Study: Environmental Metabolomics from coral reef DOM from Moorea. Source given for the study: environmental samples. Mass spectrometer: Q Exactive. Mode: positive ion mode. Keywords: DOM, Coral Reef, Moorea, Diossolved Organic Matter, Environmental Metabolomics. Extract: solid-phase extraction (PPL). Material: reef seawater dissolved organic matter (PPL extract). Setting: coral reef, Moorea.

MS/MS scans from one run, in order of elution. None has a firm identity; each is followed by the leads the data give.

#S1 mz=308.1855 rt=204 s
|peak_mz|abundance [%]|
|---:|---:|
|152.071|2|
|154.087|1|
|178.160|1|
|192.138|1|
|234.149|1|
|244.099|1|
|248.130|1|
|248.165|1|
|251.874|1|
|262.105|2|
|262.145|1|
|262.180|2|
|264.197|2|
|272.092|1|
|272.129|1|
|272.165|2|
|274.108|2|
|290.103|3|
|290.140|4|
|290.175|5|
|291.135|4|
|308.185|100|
Tentative composition C17H26NO4+. (p = 0.79).
Assigned peaks: m/z 308.185 C17H26NO4+ precursor; m/z 290.175 C17H24NO3+ loss of H2O; m/z 272.165 C17H22NO2+ loss of 2 H2O; m/z 264.197 C16H26NO2+ loss of CO2; m/z 262.180 C16H24NO2+ loss of CH2O2; m/z 262.145 C15H20NO3+ loss of C2H6O; m/z 248.165 C15H22NO2+ loss of C2H4O2; m/z 234.149 C14H20NO2+ loss of C3H6O2; m/z 192.138 C12H18NO+; m/z 178.160 C12H20N+; m/z 154.087 C8H12NO2+; m/z 152.071 C8H10NO2+

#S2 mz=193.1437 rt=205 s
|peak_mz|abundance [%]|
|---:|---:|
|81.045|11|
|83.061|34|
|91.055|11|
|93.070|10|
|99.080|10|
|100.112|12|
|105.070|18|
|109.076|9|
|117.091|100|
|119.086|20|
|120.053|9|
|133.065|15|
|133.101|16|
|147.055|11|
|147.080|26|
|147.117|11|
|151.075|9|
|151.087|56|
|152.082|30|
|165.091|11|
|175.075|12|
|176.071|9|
Likely formula C9H20O4 ([M+H]+, ion C9H21O4+).

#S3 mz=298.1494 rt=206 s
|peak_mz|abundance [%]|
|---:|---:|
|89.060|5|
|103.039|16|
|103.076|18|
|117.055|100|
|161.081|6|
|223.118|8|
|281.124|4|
[M+NH4]+ of C11H20O8; best candidate, uncertain: COC(=O)COCCOCCOCCOCC(=O)O. Class: Carboxylic acids and derivatives. (p = 0.57).
Ranked candidates for C11H20O8 [M+NH4]+: COC(=O)COCCOCCOCCOCC(=O)O, p=57%; not listed, p=43%
Assigned peaks: m/z 281.124 C11H21O8+ loss of NH3; m/z 223.118 C9H19O6+ loss of C2H5NO2; m/z 161.081 C7H13O4+; m/z 117.055 C5H9O3+; m/z 103.076 C5H11O2+; m/z 103.039 C4H7O3+; m/z 89.060 C4H9O2+

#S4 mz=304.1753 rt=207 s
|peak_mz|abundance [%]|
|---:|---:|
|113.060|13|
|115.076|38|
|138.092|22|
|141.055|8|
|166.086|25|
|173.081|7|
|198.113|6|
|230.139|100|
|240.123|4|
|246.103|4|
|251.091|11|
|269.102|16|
Tentative composition C14H26NO6+. This scan alone may not settle the call. (p = 0.70).
Assigned peaks: m/z 240.123 C12H18NO4+ loss of C2H8O2; m/z 230.139 C11H20NO4+ loss of C3H6O2; m/z 198.113 C10H16NO3+; m/z 173.081 C8H13O4+; m/z 166.086 C9H12NO2+; m/z 141.055 C7H9O3+; m/z 138.092 C8H12NO+; m/z 115.076 C6H11O2+; m/z 113.060 C6H9O2+

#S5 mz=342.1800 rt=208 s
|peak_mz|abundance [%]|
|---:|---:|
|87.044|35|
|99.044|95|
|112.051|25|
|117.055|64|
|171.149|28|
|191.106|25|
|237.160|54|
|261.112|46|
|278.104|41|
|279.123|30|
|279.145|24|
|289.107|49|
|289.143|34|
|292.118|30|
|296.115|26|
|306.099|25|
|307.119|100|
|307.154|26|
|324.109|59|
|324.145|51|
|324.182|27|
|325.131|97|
Low-mass fragments fit 171.149 C9H19N2O+, 117.055 C5H9O3+, 112.051 C4H6N3O+, 99.044 C5H7O2+, 87.044 C4H7O2+. No formula scored well. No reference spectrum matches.

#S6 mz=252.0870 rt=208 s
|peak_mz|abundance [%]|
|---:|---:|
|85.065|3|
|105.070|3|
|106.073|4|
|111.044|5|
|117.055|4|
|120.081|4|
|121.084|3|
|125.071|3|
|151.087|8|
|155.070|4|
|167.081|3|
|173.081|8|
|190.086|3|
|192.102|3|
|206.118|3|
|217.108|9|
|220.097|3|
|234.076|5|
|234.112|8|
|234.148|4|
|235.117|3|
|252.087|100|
Tentative composition C12H14NO5+. The call may need more than this one scan.

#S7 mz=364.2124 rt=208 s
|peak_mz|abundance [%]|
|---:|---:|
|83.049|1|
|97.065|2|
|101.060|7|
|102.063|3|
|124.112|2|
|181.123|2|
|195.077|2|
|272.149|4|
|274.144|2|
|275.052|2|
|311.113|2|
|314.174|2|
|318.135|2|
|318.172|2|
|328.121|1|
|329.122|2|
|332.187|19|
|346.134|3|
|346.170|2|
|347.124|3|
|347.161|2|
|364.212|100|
Tentative composition C20H30NO5+. (p = 0.81).
Assigned peaks: m/z 364.212 C20H30NO5+ precursor; m/z 332.187 C19H26NO4+ loss of CH4O; m/z 274.144 C16H20NO3+ loss of C4H10O2; m/z 272.149 C13H22NO5+ loss of C7H8; m/z 181.123 C11H17O2+; m/z 124.112 C8H14N+; m/z 101.060 C5H9O2+; m/z 97.065 C6H9O+; m/z 83.049 C5H7O+

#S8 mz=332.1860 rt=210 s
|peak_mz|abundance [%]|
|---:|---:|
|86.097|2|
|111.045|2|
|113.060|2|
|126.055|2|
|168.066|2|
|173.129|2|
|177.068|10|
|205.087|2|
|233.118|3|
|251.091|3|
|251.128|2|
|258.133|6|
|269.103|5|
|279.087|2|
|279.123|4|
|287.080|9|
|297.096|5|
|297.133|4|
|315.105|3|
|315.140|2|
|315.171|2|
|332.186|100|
Tentative composition C19H26NO4+.
